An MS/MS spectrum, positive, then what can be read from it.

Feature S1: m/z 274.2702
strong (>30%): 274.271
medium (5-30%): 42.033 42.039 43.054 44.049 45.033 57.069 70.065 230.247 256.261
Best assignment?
Composition C16H36NO2+; not identified further. A better scan would help confirm this. Observed at 1229 s. Collision energy 20.
Chance of each structure for C16H35NO2 [M+H]+: Lauryldiethanolamine, CCCCCCCCCCCCN(CCO)CCO (0.23); 14-(2-hydroxyethylamino)tetradecan-1-ol, OCCCCCCCCCCCCCCNCCO (0.06); other (0.71)
Fragment ions: m/z 274.271 C16H36NO2+ (precursor); m/z 256.261 C16H34NO+ (loss of H2O); m/z 230.247 C14H32NO+ (loss of C2H4O); m/z 70.065 C4H8N+; m/z 57.069 C4H9+; m/z 45.033 C2H5O+; m/z 44.049 C2H6N+; m/z 43.054 C3H7+; m/z 42.033 C2H4N+

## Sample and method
Organism or sample type: Homo sapiens
Acquired on: Bruker TIMS tof MS
Material: urine
Extract: FASP filtrate
This injection: chromatography: Reversed phase; Bruker Intensity Solo 1.8 C18-2 (2.1 × 100 mm 1.8 μm 90 Å); factor: Metabolite peak Area; sample source: Urine
Data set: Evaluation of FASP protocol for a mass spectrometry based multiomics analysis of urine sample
